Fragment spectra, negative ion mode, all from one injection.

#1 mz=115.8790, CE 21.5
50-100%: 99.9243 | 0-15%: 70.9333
Likely inorganic or metal-containing ion. This scan alone may not settle the call. Estimated probability 0.78. The spectrum may be mixed. Elutes at 6.3 min.

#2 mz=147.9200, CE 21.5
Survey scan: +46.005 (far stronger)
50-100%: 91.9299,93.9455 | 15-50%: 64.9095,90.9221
Likely inorganic or metal-containing ion. This scan alone may not settle the call. Estimated probability 0.78. Elutes at 6.2 min.

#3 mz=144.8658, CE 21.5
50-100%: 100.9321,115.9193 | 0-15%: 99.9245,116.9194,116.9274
Likely inorganic or metal-containing ion. Estimated probability 0.80. The spectrum may be mixed. Elutes at 6.3 min.

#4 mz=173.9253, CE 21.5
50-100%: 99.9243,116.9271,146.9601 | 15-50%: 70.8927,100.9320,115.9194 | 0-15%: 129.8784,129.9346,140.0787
Likely inorganic or metal-containing ion. Estimated probability 0.80. Elutes at 6.3 min.

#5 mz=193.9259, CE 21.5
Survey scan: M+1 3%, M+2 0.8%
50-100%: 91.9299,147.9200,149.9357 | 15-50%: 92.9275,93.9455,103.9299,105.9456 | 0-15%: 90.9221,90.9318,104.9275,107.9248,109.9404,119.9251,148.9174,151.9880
Likely inorganic or metal-containing ion. Estimated probability 0.80. Elutes at 6.2 min.

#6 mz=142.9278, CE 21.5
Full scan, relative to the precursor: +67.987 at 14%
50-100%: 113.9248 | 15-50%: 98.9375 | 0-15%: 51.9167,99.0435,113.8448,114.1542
Likely inorganic or metal-containing ion. Estimated probability 0.80. Elutes at 6.2 min.

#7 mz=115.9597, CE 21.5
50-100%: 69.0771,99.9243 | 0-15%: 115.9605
Likely inorganic or metal-containing ion. This scan alone may not settle the call. Estimated probability 0.78. The spectrum may be mixed. Elutes at 6.3 min.

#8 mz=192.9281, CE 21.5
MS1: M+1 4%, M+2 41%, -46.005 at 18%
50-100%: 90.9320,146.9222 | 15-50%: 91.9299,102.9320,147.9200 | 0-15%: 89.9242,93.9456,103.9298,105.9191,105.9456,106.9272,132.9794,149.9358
Likely inorganic or metal-containing ion. Estimated probability 0.80. Elutes at 6.3 min.

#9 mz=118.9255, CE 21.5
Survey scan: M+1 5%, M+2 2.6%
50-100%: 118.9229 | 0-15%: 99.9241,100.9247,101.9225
Likely inorganic or metal-containing ion. Estimated probability 0.80. Elutes at 6.3 min.

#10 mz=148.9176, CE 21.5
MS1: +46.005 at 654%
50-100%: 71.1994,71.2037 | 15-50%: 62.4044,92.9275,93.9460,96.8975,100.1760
Likely inorganic or metal-containing ion. This scan alone may not settle the call. Estimated probability 0.78. Elutes at 6.2 min.

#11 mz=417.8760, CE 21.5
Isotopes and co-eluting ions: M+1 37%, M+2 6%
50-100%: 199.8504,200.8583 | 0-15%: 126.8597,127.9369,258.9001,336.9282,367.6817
Likely inorganic or metal-containing ion. Estimated probability 0.80. Elutes at 6.3 min.

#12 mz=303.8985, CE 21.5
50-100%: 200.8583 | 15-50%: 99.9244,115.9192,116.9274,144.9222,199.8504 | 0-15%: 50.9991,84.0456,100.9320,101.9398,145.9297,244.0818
Likely inorganic or metal-containing ion. Estimated probability 0.80. Elutes at 6.2 min.

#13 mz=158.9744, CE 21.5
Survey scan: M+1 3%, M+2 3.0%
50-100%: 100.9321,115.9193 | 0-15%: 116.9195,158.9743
Likely inorganic or metal-containing ion. Estimated probability 0.80. Elutes at 6.2 min.

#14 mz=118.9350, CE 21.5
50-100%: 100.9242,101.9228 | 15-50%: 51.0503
Likely inorganic or metal-containing ion. This scan alone may not settle the call. Estimated probability 0.78. The spectrum may be mixed. Elutes at 6.2 min.

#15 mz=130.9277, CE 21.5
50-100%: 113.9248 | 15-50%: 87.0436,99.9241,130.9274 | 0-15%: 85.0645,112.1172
Likely inorganic or metal-containing ion. Estimated probability 0.80. Elutes at 6.3 min.

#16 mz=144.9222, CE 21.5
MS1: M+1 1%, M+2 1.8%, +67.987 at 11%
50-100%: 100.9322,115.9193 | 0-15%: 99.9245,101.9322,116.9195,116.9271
Likely inorganic or metal-containing ion. Estimated probability 0.80. Elutes at 6.4 min.

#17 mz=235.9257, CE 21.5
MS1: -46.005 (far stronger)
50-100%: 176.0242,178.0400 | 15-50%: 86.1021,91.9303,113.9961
Likely inorganic or metal-containing ion. This scan alone may not settle the call. Estimated probability 0.78. Elutes at 6.3 min.

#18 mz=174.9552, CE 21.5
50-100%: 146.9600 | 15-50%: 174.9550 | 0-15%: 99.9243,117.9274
Likely inorganic or metal-containing ion. Estimated probability 0.80. Elutes at 6.3 min.

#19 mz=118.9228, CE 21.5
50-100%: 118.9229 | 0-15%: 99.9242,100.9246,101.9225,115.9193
Likely inorganic or metal-containing ion. Estimated probability 0.80. Elutes at 6.3 min.

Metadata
Sample origin: Solanum lycopersicum
Mass spectrometer: Thermo Q Exactive Plus Orbitrap
Strain: Moneymaker
Extract: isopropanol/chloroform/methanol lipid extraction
Treatment: hypoxia (48 h waterlogging)
Method: C30 reversed phase, negative mode
Material: roots
Data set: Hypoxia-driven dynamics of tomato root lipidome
